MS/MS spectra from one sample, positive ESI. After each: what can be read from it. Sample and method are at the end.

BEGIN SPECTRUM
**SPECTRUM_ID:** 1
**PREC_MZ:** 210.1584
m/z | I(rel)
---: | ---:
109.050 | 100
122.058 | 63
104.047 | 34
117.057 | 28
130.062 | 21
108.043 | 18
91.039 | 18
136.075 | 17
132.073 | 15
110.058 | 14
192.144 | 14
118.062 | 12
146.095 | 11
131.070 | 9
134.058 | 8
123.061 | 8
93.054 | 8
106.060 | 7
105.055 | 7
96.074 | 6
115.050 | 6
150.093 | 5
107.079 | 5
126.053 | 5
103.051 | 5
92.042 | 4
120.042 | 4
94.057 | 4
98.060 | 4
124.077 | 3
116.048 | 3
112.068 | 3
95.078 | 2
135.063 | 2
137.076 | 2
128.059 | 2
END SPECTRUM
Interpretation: No confident formula. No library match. Observed at 557 s.

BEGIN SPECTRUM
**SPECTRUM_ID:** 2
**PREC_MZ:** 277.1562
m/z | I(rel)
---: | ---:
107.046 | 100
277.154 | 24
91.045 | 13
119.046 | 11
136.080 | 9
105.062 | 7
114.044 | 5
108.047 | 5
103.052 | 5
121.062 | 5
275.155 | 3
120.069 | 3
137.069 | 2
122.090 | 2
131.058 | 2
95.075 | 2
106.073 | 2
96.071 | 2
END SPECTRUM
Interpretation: Fragment formulas: 119.046 C3H7N2O3+, 107.046 C2H7N2O3+. [M+H]+ of C15H20N2O3; probably Cyclo(Tyr-Leu), CC(C)CC1NC(=O)C(Cc2ccc(O)cc2)NC1=O or a near isomer. Likely class: Carboxylic acids and derivatives. Observed at 467 s.
Possible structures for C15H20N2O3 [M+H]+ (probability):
  0.32 Cyclo(Tyr-Leu), CC(C)CC1NC(=O)C(Cc2ccc(O)cc2)NC1=O
  0.14 CCC(C)C1NC(=O)C(Cc2ccc(O)cc2)NC1=O
  0.54 something else

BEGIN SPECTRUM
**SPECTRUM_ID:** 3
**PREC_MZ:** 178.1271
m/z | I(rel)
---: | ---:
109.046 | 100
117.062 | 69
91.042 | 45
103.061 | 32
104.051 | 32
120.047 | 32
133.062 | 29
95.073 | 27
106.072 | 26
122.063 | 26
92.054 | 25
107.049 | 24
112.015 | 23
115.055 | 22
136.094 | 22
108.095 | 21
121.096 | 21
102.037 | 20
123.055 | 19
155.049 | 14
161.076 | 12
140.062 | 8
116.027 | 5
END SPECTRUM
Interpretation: Precursor loses C4H8 to 122.063. Fragments with one fitting formula: 121.096 C4H13N2O2+. No confident formula. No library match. Observed at 468 s.

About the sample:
The study covers: Salinispora, Pseudomonas stutzeri, Pseudomonas plecoglossicida, Bacillus velezensis
Mass spectrometer: micrOTOF-Q II
Preparation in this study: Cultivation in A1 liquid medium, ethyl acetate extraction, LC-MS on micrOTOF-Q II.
Material: culture extract
Medium: A1 liquid medium
Extract: ethyl acetate
Project: Dataset Creation from GNPS Molcular Networking - LOTE03
